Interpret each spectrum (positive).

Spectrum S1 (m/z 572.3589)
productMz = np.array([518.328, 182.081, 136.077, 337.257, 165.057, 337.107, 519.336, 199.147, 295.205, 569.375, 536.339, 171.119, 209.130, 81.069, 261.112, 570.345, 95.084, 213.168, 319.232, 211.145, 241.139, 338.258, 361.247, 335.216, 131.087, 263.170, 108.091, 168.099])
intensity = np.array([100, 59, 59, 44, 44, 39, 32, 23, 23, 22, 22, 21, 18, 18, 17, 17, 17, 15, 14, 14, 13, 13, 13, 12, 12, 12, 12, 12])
label = ["C33H44NO4+", "C9H12NO3+", "C8H10NO+", "", "C12H7N+•", "", "", "", "C21H27O+", "", "C33H46NO5+", "", "", "C6H9+", "C15H17O4+", "", "", "", "C23H29N+•", "", "", "", "", "", "", "", "", ""]
Annotation: Likely Tyr-CA, CC(CCC(=O)NC(Cc1ccc(O)cc1)C(=O)O)C1CCC2C3C(O)CC4CC(O)CCC4(C)C3CC(O)C12C or a close isomer (C33H49NO7, [M+H]+). Estimated probability 0.82. Observed at 3.7 min.
Ranked candidates for C33H49NO7 [M+H]+: Tyr-CA, CC(CCC(=O)NC(Cc1ccc(O)cc1)C(=O)O)C1CCC2C3C(O)CC4CC(O)CCC4(C)C3CC(O)C12C (22%); not listed (78%)

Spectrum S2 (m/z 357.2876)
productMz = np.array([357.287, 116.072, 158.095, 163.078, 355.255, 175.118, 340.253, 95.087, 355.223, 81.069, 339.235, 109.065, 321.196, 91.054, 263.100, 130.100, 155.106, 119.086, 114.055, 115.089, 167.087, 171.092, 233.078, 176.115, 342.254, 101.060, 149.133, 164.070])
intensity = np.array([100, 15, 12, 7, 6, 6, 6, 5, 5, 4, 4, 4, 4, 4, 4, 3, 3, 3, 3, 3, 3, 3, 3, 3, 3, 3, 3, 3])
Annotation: Small ions: 149.133 C11H17+, 119.086 C9H11+, 114.055 C5H8NO2+, 95.087 C7H11+, 91.054 C7H7+. No formula scored well. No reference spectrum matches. Observed at 3.8 min.

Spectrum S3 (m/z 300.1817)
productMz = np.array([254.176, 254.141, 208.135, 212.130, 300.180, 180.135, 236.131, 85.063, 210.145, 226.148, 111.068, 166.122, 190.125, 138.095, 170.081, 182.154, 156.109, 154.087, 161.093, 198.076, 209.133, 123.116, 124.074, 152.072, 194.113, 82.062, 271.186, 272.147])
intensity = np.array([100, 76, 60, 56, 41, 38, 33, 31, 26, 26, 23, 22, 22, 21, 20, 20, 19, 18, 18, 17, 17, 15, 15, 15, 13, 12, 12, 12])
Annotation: Composition C15H26NO5+; not identified further. Observed at 3.8 min.

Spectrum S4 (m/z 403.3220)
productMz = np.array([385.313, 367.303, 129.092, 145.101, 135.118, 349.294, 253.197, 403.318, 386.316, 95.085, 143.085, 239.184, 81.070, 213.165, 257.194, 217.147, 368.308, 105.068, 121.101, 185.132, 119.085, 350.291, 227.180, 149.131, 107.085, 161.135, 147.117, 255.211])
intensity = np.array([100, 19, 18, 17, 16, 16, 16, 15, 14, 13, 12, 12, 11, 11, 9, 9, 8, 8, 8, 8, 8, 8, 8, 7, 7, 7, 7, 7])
label = ["C26H41O2+", "", "C7H13O2+", "C11H13+", "C10H15+", "", "", "precursor", "", "", "C11H11+", "", "C6H9+", "C16H21+", "", "", "", "", "C9H13+", "C14H17+", "C9H11+", "", "C17H23+", "", "C8H11+", "", "C11H15+", "C19H27+"]
Annotation: [M+H-2H2O]+ of C26H46O5; a weak lead is CC(CCC(O)CCO)C1CCC2C3C(O)CC4CC(O)CCC4(C)C3CC(O)C12C or something close to it. Estimated probability 0.63. Observed at 3.8 min.

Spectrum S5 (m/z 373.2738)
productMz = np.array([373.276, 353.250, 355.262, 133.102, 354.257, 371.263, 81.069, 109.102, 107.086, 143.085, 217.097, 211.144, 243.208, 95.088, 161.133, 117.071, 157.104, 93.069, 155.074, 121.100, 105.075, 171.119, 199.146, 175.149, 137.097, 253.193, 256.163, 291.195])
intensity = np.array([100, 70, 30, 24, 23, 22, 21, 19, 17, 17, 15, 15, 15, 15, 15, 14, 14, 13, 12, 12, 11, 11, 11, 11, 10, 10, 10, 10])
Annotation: Composition C24H37O3+; not identified further. Observed at 3.8 min.

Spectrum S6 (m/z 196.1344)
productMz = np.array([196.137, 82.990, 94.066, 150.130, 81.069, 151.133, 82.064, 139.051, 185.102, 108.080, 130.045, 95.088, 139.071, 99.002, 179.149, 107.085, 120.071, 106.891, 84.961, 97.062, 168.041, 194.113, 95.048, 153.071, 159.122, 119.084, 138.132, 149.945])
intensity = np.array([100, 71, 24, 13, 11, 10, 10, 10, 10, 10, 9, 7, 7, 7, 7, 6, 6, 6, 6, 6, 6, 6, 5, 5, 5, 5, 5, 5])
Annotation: Precursor loses CH2O2 to 150.130. Small ions: 108.080 C7H10N+, 94.066 C6H8N+. No formula scored well. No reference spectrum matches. Observed at 4.0 min.

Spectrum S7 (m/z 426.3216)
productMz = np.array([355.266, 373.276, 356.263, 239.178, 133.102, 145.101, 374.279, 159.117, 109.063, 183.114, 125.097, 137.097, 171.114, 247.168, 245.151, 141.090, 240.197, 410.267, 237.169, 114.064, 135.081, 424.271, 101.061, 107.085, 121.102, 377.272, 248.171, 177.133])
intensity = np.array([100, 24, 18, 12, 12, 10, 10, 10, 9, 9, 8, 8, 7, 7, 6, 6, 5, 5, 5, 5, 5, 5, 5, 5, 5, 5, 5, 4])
label = ["C24H35O2+", "C24H37O3+", "", "", "C10H13+", "C11H13+", "", "C12H15+", "", "", "C8H13O+", "C9H13O+", "", "", "", "", "C14H26NO2+", "", "C11H25O5+", "", "C9H11O+", "", "C5H9O2+", "C8H11+", "C9H13+", "C23H37O4+", "", ""]
Annotation: [M+NH4]+ of C24H40O5; a weak lead is cholic acid, CC(CCC(=O)O)C1CCC2C3C(O)CC4CC(O)CCC4(C)C3CC(O)C12C or something close to it. Estimated probability 0.68. Observed at 4.0 min.
Ranked candidates for C24H40O5 [M+NH4]+: cholic acid, CC(CCC(=O)O)C1CCC2C3C(O)CC4CC(O)CCC4(C)C3CC(O)C12C (14%); 1beta,3alpha,7alpha-Trihydroxy-5beta-cholan-24-oic Acid, CC(CCC(=O)O)C1CCC2C3C(O)CC4CC(O)CC(O)C4(C)C3CCC12C (7%); avicholic acid, CC(CCC(=O)O)C1C(O)CC2C3C(O)CC4CC(O)CCC4(C)C3CCC21C (6%); not listed (73%)

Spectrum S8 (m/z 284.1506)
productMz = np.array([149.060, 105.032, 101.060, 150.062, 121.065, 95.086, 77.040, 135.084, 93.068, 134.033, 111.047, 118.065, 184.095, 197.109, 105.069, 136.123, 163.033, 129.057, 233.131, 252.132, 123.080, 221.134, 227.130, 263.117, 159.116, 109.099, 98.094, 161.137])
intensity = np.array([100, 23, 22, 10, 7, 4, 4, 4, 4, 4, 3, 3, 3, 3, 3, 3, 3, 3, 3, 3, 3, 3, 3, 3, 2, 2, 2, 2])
label = ["C9H9O2+", "", "C5H9O2+", "", "C8H9O+", "C7H11+", "", "", "", "", "", "", "", "", "", "", "", "", "", "", "", "", "", "", "", "", "", ""]
Annotation: Best ion formula, uncertain: C14H22NO5+. Another ion of the same compound would help confirm this. Estimated probability 0.88. Observed at 4.0 min.

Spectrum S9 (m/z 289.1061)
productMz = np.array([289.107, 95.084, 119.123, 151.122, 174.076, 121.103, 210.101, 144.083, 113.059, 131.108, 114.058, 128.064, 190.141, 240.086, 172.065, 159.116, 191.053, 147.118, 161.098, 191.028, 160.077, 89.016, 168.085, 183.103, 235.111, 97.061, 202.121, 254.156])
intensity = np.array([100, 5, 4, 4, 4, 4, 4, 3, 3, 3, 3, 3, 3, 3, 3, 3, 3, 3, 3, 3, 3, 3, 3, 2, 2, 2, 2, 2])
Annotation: Best ion formula, uncertain: C14H18NaO5+. Observed at 4.0 min.

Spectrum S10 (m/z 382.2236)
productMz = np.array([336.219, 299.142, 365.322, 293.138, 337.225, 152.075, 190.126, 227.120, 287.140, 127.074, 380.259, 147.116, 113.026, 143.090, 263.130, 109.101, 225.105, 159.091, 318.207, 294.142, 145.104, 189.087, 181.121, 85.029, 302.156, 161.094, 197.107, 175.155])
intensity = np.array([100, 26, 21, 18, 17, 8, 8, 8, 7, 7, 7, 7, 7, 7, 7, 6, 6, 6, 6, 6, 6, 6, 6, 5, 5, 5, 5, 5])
label = ["C19H30NO4+", "", "", "C16H21O5+", "", "", "", "", "", "", "", "", "", "", "C15H19O4+", "C8H13+", "", "", "C19H28NO3+", "", "", "", "", "C4H5O2+", "", "", "", ""]
Annotation: Best ion formula, uncertain: C20H32NO6+. Estimated probability 0.87. Observed at 4.1 min.

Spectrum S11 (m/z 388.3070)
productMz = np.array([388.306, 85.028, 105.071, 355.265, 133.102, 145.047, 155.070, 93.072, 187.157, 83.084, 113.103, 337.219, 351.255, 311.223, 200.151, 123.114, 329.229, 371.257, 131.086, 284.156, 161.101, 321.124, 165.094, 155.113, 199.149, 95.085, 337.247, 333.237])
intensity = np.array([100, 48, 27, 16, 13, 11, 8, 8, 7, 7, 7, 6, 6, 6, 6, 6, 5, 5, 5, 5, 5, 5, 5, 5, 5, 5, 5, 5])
label = ["precursor", "C4H5O2+", "C8H9+", "", "C10H13+", "", "C8H11O3+", "", "", "", "", "", "", "C18H31O4+", "", "", "", "", "C10H11+", "", "", "", "", "", "C15H19+", "C7H11+", "", ""]
Annotation: Best ion formula, uncertain: C21H42NO5+. Estimated probability 0.57. Observed at 4.1 min.

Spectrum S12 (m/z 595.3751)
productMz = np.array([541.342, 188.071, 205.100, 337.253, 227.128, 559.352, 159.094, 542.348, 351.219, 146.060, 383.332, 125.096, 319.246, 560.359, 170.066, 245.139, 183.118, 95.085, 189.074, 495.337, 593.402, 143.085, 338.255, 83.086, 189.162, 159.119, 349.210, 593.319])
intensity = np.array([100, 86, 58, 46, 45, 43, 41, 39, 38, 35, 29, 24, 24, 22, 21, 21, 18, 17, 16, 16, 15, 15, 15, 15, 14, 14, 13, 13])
label = ["", "C11H10NO2+", "", "C24H33O+", "C12H19O4+", "C35H47N2O4+", "", "", "C20H31O5+", "C9H8NO+", "C27H43O+", "C8H13O+", "", "", "C4H12NO6+", "C12H21O5+", "C14H15+", "", "", "C34H43N2O+", "", "C11H11+", "", "C6H11+", "C9H21N2O2+", "", "", ""]
Annotation: Likely Trp-CA, CC(CCC(=O)NC(Cc1c[nH]c2ccccc12)C(=O)O)C1CCC2C3C(O)CC4CC(O)CCC4(C)C3CC(O)C12C or a close isomer (C35H50N2O6, [M+H]+). Estimated probability 0.82. Observed at 4.1 min.
Ranked candidates for C35H50N2O6 [M+H]+: Trp-CA, CC(CCC(=O)NC(Cc1c[nH]c2ccccc12)C(=O)O)C1CCC2C3C(O)CC4CC(O)CCC4(C)C3CC(O)C12C (35%); CC(CCC(=O)n1cc(CC(N)C(=O)O)c2ccccc21)C1CCC2C3C(O)CC4CC(O)CCC4(C)C3CC(O)C12C (4%); Trp-bMCA, CC(CCC(=O)NC(Cc1c[nH]c2ccccc12)C(=O)O)C1CCC2C3C(O)C(O)C4CC(O)CCC4(C)C3CCC12C (in silico) (3%); not listed (58%)

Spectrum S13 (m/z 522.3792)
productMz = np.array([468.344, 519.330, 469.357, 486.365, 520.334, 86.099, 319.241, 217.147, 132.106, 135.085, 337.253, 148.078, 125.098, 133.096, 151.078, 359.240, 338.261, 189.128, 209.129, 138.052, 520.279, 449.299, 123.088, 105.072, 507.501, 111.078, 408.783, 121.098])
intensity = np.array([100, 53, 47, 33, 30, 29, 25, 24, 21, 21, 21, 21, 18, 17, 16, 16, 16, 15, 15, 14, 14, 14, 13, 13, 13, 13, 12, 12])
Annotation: Best ion formula, uncertain: C30H52NO6+. Some main peaks are unassigned, so the spectrum may be mixed. Observed at 4.2 min.

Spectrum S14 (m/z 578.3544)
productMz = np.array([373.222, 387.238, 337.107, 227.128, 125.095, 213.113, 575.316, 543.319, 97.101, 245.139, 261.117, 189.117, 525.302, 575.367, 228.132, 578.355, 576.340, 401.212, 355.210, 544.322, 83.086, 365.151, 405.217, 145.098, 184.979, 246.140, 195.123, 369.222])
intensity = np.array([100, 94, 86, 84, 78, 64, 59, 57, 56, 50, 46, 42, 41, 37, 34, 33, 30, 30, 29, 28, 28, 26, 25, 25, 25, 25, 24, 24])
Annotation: Composition C28H52NO11+; not identified further. This scan alone may not settle the call. Observed at 4.2 min.

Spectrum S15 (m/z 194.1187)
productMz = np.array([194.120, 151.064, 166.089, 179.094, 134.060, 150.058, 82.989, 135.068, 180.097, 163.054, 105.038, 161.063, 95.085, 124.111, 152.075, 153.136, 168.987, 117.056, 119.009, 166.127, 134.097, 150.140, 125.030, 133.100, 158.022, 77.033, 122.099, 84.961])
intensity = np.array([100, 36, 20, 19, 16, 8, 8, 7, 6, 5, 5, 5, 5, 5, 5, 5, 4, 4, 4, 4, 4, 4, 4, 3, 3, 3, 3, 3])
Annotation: Precursor loses C2H4O2 to 134.097. Small ions: 134.097 C9H12N+, 95.085 C7H11+. No formula scored well. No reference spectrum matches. Observed at 4.3 min.

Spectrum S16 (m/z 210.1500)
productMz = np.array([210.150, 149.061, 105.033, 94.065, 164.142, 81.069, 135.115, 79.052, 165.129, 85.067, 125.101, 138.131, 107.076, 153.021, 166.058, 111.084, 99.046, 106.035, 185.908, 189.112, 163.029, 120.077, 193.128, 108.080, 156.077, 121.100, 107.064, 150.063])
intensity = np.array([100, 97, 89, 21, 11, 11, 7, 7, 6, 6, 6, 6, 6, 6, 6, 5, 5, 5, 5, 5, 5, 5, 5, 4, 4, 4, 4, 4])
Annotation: Composition C12H20NO2+; not identified further. This scan alone may not settle the call. Observed at 4.3 min.

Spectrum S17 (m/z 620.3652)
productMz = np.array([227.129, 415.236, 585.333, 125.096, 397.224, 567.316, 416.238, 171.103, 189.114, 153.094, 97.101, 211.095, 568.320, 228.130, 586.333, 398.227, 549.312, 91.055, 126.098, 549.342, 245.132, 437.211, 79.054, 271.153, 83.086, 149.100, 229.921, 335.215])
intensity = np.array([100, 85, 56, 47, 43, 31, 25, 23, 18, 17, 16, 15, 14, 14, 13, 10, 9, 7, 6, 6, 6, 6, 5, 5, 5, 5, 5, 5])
label = ["C12H19O4+", "C21H35O8+", "C30H49O11+", "C8H13O+", "C21H33O7+", "C30H47O10+", "", "C9H15O3+", "C9H17O4+", "", "C7H13+", "", "", "", "", "", "", "C7H7+", "", "", "C19H17+", "", "C6H7+", "C14H23O5+", "C6H11+", "", "", ""]
Annotation: Best ion formula, uncertain: C30H54NO12+. Observed at 4.5 min.

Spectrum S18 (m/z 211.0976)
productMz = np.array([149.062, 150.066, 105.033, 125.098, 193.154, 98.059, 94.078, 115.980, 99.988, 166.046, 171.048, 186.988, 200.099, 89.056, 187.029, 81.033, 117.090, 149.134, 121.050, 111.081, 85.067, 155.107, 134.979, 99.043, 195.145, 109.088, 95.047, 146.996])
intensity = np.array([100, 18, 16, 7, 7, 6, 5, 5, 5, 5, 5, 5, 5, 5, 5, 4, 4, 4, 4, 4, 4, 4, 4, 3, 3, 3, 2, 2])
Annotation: Composition C11H15O4+; not identified further. This scan alone may not settle the call. Some main peaks are unassigned, so the spectrum may be mixed. Observed at 4.5 min.

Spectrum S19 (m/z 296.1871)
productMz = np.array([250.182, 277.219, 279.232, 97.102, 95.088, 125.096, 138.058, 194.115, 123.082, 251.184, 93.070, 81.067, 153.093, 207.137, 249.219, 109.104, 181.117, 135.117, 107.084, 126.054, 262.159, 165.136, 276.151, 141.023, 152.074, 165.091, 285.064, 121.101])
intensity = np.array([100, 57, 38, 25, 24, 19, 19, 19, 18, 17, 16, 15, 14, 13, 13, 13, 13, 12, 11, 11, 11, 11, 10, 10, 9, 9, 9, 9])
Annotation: Likely formula C16H25NO4 ([M+H]+, ion C16H26NO4+). Observed at 4.5 min.

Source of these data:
Organism or sample type: Homo sapiens
Acquired on: maXis
Sample: extract: ethanol extraction; clinical group: rotavirus vaccine responder; material: stool; recent antibiotic use: Never
Project: CMI - UVA Fecal Metabolomics 10.11.2018
